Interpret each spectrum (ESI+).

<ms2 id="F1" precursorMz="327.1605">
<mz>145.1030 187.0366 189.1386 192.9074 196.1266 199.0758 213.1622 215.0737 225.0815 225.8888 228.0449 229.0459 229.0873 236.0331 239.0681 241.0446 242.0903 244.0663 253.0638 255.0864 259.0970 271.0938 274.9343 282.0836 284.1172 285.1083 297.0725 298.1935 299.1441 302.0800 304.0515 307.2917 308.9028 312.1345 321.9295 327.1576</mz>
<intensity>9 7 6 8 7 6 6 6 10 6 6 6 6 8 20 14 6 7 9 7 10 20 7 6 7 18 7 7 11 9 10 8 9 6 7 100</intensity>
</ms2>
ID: Best ion formula, uncertain: C20H23O4+. Retention 9.3 min.

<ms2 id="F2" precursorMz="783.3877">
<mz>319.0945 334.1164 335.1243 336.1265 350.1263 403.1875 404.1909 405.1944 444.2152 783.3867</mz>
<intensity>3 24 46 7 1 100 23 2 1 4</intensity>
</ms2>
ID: Best ion formula, uncertain: C48H56NaO8+. Likely class: Coumarins and derivatives. Retention 9.3 min.

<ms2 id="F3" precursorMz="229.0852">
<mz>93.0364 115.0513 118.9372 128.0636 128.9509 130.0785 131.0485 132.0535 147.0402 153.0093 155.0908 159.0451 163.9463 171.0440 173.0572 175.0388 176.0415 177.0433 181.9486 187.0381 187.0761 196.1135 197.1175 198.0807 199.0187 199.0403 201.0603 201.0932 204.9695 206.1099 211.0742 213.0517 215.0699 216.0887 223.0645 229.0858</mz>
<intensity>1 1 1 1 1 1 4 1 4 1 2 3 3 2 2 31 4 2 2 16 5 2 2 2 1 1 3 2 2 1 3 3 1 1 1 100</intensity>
<ann>"" "" "" "" "" "" "C9H7O+ loss of C5H6O2" "" "" "" "" "" "" "C11H7O2+ loss of C3H6O" "" "C10H7O3+ loss of C4H6" "" "" "" "C11H7O3+ loss of C3H6" "C12H11O2+ loss of C2H2O" "" "" "" "" "" "" "" "" "" "C14H11O2+ loss of H2O" "C13H9O3+ loss of CH4" "C13H11O3+ loss of CH2" "" "" "C14H13O3+ (precursor)"</ann>
</ms2>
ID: C14H13O3+; most likely C14H12O3 as [M+H]+. No structure assigned. Likely class: Coumarins and derivatives. Retention 9.3 min.
Possible structures (probability): angenomalin, C=C(C)C1Cc2c(ccc3ccc(=O)oc23)O1 as [M+H]+ (0.15); Marmesin, CC(C)(O)C1Cc2cc3ccc(=O)oc3cc2O1 as [M+H-H2O]+ (0.05); 2-prop-1-en-2-yl-2,3-dihydrofuro[2,3-g]chromen-6-one, C=C(C)C1Cc2cc3oc(=O)ccc3cc2O1 as [M+H]+ (0.04); none of these (0.76)

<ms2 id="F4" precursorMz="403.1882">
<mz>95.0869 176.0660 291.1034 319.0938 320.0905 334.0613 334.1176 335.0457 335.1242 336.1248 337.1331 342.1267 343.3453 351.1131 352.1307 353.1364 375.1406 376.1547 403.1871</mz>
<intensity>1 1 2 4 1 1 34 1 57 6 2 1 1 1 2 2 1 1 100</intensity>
<ann>"" "" "" "C18H16NaO4+ loss of C6H12" "" "" "" "" "C19H20NaO4+ loss of C5H8" "" "" "" "" "" "" "" "" "" "C24H28NaO4+ (precursor)"</ann>
</ms2>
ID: C24H28NaO4+; most likely C24H28O4 as [M+Na]+. No structure assigned. Likely class: Coumarins and derivatives. Another ion of the same compound would help confirm this. Retention 9.3 min.

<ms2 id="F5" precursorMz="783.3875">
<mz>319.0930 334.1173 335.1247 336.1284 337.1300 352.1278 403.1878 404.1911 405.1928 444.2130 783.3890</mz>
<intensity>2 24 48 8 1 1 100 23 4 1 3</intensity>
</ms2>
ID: Best ion formula, uncertain: C48H56NaO8+. Likely class: Coumarins and derivatives. Retention 9.3 min.

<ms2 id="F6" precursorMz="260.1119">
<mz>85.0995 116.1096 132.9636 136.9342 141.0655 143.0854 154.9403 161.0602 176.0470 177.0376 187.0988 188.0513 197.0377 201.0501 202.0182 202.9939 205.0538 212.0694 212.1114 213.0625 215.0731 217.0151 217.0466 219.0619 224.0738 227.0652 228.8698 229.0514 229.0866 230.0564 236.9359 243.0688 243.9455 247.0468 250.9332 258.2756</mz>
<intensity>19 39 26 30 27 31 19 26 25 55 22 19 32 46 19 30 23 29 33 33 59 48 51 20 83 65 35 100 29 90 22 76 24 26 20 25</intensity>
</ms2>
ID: By mass alone: 143.0854 C11H11+, 85.0995 C6H13+. Retention 9.3 min.

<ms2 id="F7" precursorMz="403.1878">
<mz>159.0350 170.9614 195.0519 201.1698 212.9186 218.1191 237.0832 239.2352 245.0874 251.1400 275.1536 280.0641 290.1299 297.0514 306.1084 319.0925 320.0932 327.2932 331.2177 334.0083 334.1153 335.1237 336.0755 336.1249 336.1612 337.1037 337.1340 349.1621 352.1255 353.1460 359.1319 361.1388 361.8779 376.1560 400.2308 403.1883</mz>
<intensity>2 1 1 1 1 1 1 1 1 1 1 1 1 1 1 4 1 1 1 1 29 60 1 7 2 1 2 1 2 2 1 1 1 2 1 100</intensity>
<ann>"" "" "" "" "" "" "" "" "" "" "" "" "" "" "" "C18H16NaO4+ loss of C6H12" "" "" "" "" "" "C19H20NaO4+ loss of C5H8" "" "" "" "" "" "" "" "" "" "" "" "" "" "C24H28NaO4+ (precursor)"</ann>
</ms2>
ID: C24H28NaO4+; most likely C24H28O4 as [M+Na]+. No structure assigned. Likely class: Coumarins and derivatives. Another ion of the same compound would help confirm this. Retention 9.4 min.

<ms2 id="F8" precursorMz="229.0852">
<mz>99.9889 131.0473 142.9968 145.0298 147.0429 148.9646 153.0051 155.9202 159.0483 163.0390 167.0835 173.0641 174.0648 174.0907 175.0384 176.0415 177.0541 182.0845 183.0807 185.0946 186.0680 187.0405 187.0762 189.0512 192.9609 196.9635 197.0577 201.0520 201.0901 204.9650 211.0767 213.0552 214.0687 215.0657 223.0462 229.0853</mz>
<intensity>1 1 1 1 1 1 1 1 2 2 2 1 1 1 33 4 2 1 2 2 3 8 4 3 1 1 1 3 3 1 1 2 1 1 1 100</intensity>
<ann>"" "" "" "" "C9H7O2+ loss of C5H6O" "" "" "" "" "C9H7O3+ loss of C5H6" "C13H11+ loss of CH2O3" "" "" "" "C10H7O3+ loss of C4H6" "" "C10H9O3+ loss of C4H4" "" "C13H11O+ loss of CH2O2" "C13H13O+ loss of CO2" "" "" "" "" "" "" "" "C12H9O3+ loss of C2H4" "C13H13O2+ loss of CO" "" "" "C13H9O3+ loss of CH4" "" "" "" "C14H13O3+ (precursor)"</ann>
</ms2>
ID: C14H13O3+; most likely C14H12O3 as [M+H]+. No structure assigned. Likely class: Coumarins and derivatives. Retention 9.4 min.
Possible structures for C14H12O3 [M+H]+ (probability): Seselin, CC1(C)C=Cc2c(ccc3ccc(=O)oc23)O1 (0.09); angenomalin, C=C(C)C1Cc2c(ccc3ccc(=O)oc23)O1 (0.07); none of these (0.84)

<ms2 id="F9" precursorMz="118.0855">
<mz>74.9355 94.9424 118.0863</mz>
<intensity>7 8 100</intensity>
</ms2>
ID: Composition C5H12NO2+; not identified further. This scan alone may not settle the call. Retention 9.4 min.

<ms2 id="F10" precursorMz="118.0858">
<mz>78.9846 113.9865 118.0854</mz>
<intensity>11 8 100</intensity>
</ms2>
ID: Composition C5H12NO2+; not identified further. This scan alone may not settle the call. Retention 9.4 min.

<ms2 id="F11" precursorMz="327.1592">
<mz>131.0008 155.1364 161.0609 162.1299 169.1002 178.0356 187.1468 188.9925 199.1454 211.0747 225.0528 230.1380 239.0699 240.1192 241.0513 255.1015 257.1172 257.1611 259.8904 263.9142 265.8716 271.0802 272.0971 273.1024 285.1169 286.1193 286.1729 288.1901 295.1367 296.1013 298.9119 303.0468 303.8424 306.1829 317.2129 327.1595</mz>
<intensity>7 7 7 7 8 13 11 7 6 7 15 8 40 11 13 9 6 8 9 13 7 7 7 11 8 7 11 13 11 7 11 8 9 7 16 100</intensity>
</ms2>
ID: Best ion formula, uncertain: C20H23O4+. Retention 9.4 min.

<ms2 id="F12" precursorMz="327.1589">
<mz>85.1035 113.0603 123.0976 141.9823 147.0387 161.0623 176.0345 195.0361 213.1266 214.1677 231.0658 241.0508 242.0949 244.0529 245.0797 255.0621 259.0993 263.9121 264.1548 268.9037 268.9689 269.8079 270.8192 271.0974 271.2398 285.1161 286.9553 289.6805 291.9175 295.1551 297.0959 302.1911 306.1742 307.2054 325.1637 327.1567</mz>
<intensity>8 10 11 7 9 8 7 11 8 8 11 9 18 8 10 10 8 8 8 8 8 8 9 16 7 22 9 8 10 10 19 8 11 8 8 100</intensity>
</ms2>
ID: Best ion formula, uncertain: C20H23O4+. Retention 9.5 min.

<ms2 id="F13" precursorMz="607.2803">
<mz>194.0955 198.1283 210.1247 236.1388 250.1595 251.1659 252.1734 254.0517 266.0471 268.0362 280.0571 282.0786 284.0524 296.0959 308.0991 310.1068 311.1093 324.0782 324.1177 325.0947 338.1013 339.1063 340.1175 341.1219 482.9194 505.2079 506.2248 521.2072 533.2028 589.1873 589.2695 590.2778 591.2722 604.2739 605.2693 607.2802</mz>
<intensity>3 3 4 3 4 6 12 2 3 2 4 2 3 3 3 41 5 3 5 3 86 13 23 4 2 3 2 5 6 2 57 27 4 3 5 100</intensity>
<ann>"" "" "" "" "C18H20N+" "" "C18H22N+" "" "" "" "C16H10NO4+" "" "" "" "" "C18H16NO4+" "" "" "" "" "C19H16NO5+" "" "C19H18NO5+" "" "" "" "" "" "C33H29N2O5+ loss of C4H10O" "" "C37H37N2O5+ loss of H2O" "" "" "" "" "C37H39N2O6+ (precursor)"</ann>
</ms2>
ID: Best ion formula, uncertain: C37H39N2O6+. Retention 9.5 min.

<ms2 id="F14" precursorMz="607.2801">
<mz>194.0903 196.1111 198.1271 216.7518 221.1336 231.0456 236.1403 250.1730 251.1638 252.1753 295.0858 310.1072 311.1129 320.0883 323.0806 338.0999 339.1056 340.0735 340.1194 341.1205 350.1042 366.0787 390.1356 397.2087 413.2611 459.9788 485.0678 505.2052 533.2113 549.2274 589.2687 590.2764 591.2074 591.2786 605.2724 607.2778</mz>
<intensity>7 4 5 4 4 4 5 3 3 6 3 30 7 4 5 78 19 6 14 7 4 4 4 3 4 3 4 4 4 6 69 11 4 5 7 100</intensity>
<ann>"" "C14H14N+" "C14H16N+" "" "" "" "" "" "C15H23O3+" "C18H22N+" "C20H11N2O+" "C18H16NO4+" "" "C19H14NO4+" "C21H11N2O2+" "C19H16NO5+" "" "" "" "" "" "" "" "C23H29N2O4+" "" "" "" "" "" "C35H33O6+ loss of C2H6N2" "C37H37N2O5+ loss of H2O" "" "" "" "" ""</ann>
</ms2>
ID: Best ion formula, uncertain: C37H39N2O6+. Retention 9.5 min.

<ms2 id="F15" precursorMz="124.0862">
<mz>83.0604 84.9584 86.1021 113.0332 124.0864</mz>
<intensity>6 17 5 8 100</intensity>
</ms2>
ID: Best ion formula, uncertain: C6H10N3+. This scan alone may not settle the call. Retention 9.5 min.

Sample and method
Source: Citrus sinensis
Acquired on: maXis 4G
Preparation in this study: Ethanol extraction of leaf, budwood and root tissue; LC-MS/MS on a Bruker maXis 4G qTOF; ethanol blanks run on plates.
This injection: strain: Ruby Red scion; extract: ethanol; genotype: rootstock 897 (Cleo x Flying Dragon Trifoliate); material: Roots; setting: orchard grove; health: Sick; disease rating: 4.5
Data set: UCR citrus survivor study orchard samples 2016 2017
